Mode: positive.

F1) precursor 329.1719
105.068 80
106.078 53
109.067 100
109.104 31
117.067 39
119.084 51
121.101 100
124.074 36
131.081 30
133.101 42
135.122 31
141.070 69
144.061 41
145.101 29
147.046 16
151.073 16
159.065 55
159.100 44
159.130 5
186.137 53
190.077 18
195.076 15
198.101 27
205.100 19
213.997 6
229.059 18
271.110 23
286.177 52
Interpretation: Composition C18H26NaO4+; not identified further. Another ion of the same compound would help confirm this. Retention time: 8.8 min.

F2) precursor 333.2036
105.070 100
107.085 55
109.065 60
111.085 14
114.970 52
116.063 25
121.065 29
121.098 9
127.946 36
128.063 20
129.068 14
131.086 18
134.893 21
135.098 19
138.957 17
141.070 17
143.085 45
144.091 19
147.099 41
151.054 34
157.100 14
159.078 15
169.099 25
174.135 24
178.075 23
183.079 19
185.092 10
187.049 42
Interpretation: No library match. Formula: undetermined. Small ions: 157.100 C12H13+, 109.065 C7H9O+, 107.085 C8H11+, 105.070 C8H9+. Retention time: 8.6 min.

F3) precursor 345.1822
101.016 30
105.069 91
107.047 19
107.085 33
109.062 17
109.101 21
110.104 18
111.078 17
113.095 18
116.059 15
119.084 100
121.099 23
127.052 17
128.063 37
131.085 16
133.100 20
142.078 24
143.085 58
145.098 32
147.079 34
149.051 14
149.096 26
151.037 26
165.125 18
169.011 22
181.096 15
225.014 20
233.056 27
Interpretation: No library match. Formula: undetermined. Small ions: 149.096 C10H13O+, 143.085 C11H11+, 131.085 C10H11+, 109.101 C8H13+, 107.085 C8H11+, 105.069 C8H9+. Retention time: 8.8 min.

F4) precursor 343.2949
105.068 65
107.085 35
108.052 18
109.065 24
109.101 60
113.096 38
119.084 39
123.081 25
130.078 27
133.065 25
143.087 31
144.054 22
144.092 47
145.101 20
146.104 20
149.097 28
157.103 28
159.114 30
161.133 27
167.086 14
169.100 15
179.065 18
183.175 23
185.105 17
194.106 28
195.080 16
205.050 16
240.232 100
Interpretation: Ion formula probably C19H39N2O3+. Retention time: 8.7 min.

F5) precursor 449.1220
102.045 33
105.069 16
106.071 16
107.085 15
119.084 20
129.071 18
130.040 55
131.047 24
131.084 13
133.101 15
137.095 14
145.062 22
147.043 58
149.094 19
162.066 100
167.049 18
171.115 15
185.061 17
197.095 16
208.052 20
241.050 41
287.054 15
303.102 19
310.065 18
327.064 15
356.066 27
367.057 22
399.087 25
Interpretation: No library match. Formula: undetermined. Small ions: 171.115 C13H15+, 131.084 C10H11+, 130.040 C7H4N3+, 107.085 C8H11+, 105.069 C8H9+. Retention time: 8.5 min.

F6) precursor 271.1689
103.053 15 C8H7+
105.069 77 C8H9+
115.052 76
117.069 35 C9H9+
119.084 26
128.060 14
129.070 41 C10H9+
130.079 11
131.085 16 C10H11+
135.078 12
141.068 26 C11H9+
142.057 9
142.073 13
143.085 9 C11H11+
144.056 89 C10H8O+•
147.074 9
155.084 33
157.061 23
158.072 30 C11H10O+•
159.079 100 C11H11O+
160.087 11 C11H12O+•
173.092 10
181.066 18
186.102 10 C13H14O+•
200.042 29
207.081 13
213.143 9
271.168 16 precursor
Interpretation: C18H23O2+; most likely C18H22O2 as [M+H]+. No structure assigned. Retention time: 8.8 min.
Chance of each structure for C18H22O2 [M+H]+: 0.32 Trenbolone, CC12C=CC3=C4CCC(=O)C=C4CCC3C1CCC2O; 0.68 none of these

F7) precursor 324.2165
103.052 12
105.069 94 C8H9+
107.048 97 C7H7O+
107.085 100 C8H11+
109.101 16 C8H13+
115.054 22 C9H7+
117.070 50 C9H9+
119.047 20
119.085 27 C9H11+
121.064 49 C8H9O+
123.043 18 C7H7O2+
125.019 13
128.061 19 C10H8+•
131.086 13 C10H11+
133.062 35
135.079 29 C9H11O+
143.085 15 C11H11+
144.056 18 C10H8O+•
145.064 16 C10H9O+
145.102 24
147.078 20
149.094 15 C10H13O+
153.088 12
159.080 47 C11H11O+
160.087 21 C11H12O+•
173.096 16 C12H13O+
177.090 22 C11H13O2+
205.097 15
Interpretation: Ion formula probably C18H30NO4+. Retention time: 8.8 min.

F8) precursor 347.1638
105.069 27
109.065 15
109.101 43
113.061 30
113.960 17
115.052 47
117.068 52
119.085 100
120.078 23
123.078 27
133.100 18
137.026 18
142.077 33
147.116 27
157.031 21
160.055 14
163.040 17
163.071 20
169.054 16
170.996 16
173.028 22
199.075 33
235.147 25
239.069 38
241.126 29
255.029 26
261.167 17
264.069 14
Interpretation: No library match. Formula: undetermined. Small ions: 147.116 C11H15+, 119.085 C9H11+, 109.101 C8H13+, 105.069 C8H9+. Retention time: 8.4 min.

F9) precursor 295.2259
105.070 12 C8H9+
107.085 4 C8H11+
109.064 38 C7H9O+
111.043 9 C6H7O2+
119.085 11 C9H11+
125.059 7 C7H9O2+
133.100 4
137.059 100 C8H9O2+
151.075 4 C9H11O2+
Interpretation: C18H31O3+; most likely C18H30O3 as [M+H]+. No structure assigned. Retention time: 8.5 min.

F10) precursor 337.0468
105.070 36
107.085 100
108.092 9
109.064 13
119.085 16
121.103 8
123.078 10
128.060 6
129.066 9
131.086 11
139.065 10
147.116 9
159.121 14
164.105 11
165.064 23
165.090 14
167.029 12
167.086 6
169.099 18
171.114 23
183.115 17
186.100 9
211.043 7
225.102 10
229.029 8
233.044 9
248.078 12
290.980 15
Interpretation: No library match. Formula: undetermined. Small ions: 119.085 C9H11+, 109.064 C7H9O+, 107.085 C8H11+, 105.070 C8H9+. Retention time: 8.3 min.

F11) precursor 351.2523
105.069 100 C8H9+
107.085 38 C8H11+
109.025 10
109.101 16 C8H13+
113.095 8 C7H13O+
117.067 34
118.072 10
119.084 45 C9H11+
121.061 11
129.070 16 C10H9+
130.078 11 C10H10+•
131.085 25 C10H11+
133.065 15 C9H9O+
133.101 26
135.082 10
135.114 15
139.073 9
143.085 17 C11H11+
145.101 10 C11H13+
147.116 23 C11H15+
161.130 12
171.118 16
173.128 12
175.149 19
179.013 8
185.128 12
203.140 8
215.142 10
Interpretation: C21H35O4+; most likely C21H34O4 as [M+H]+. No structure assigned. Retention time: 8.8 min.

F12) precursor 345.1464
103.056 11
105.069 83 C8H9+
107.085 63 C8H11+
112.988 18
113.058 23
117.070 43
119.049 9 C8H7O+
119.084 100 C9H11+
121.099 16
128.965 13
130.079 10
131.082 12
133.101 69
135.042 10
141.066 13
143.085 27 C11H11+
145.098 34
147.116 17 C11H15+
159.117 13
162.012 11
170.103 26
174.986 9
175.112 10
179.106 10 C11H15O2+
181.101 12 C14H13+
185.096 15 C13H13O+
193.096 9
247.149 14
Interpretation: Ion formula probably C18H26KO4+. Another ion of the same compound would help confirm this. Retention time: 8.8 min.

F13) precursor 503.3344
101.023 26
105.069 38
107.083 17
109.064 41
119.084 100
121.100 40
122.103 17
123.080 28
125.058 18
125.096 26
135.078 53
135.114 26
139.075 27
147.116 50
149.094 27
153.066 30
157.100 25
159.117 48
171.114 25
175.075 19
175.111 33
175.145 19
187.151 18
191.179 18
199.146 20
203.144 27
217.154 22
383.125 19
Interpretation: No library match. Formula: undetermined. Small ions: 157.100 C12H13+, 147.116 C11H15+, 123.080 C8H11O+, 109.064 C7H9O+, 105.069 C8H9+, 101.023 C4H5O3+. Retention time: 8.7 min.

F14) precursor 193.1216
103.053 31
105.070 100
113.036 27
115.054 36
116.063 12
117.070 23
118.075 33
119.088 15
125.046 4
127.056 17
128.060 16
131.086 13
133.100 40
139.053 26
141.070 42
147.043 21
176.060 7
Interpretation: Composition C12H17O2+; not identified further. Retention time: 8.4 min.

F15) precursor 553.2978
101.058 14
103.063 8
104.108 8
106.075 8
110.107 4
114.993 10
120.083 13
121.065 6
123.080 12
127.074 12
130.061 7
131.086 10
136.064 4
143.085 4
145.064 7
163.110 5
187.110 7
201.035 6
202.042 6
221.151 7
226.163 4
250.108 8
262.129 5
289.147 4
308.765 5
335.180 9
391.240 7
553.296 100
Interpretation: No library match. Formula: undetermined. Small ions: 143.085 C11H11+, 127.074 C7H11O2+, 123.080 C8H11O+, 121.065 C8H9O+. Retention time: 8.7 min.

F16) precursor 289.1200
103.053 15 C8H7+
105.070 88 C8H9+
107.050 45
107.085 16 C8H11+
108.957 19
109.065 24 C7H9O+
109.108 13
115.052 22
117.070 64 C9H9+
119.086 100 C9H11+
121.099 19
127.052 15
129.070 8 C10H9+
131.086 14
133.065 30 C9H9O+
133.101 24
143.085 9 C11H11+
144.057 39 C10H8O+•
144.095 13
145.065 8
152.063 15
157.100 20 C12H13+
159.080 39 C11H11O+
170.102 12
181.968 17
191.069 19
196.120 12
232.122 9
Interpretation: Ion formula probably C15H22KO3+. Another ion of the same compound would help confirm this. Retention time: 8.3 min.

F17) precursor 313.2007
105.070 6 C8H9+
107.085 7 C8H11+
109.064 28 C7H9O+
109.101 3
111.043 14 C6H7O2+
119.085 6 C9H11+
125.059 6 C7H9O2+
133.100 3
135.080 3
137.059 100 C8H9O2+
151.076 4
Interpretation: Ion formula probably C17H29O5+. Another ion of the same compound would help confirm this. Retention time: 8.5 min.

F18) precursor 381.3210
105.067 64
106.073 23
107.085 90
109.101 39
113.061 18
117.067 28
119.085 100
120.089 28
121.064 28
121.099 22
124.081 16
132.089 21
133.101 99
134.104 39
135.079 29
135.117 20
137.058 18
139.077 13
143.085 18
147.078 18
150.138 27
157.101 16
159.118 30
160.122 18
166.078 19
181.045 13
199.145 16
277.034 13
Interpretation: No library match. Tentative formulas, best first: C21H41N4O2+ (score 0.20, explains 64%). Small ions: 157.101 C12H13+, 143.085 C11H11+, 121.064 C8H9O+, 119.085 C9H11+, 109.101 C8H13+, 107.085 C8H11+. Retention time: 8.6 min.

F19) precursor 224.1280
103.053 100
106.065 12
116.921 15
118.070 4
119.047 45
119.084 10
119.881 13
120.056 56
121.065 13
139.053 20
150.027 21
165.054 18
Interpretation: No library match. Formula: undetermined. Losses from the precursor: C3H9N to 165.054. Small ions: 106.065 C7H8N+, 103.053 C8H7+. Retention time: 8.6 min.

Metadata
Source: Oldenlandia diffusa
Instrument: 6545 Q-TOF LC/MS
Preparation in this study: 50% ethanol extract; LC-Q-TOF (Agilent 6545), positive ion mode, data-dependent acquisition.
Sample: material: herbal medicine (traditional Chinese medicine) extract; extract: 50% ethanol
Data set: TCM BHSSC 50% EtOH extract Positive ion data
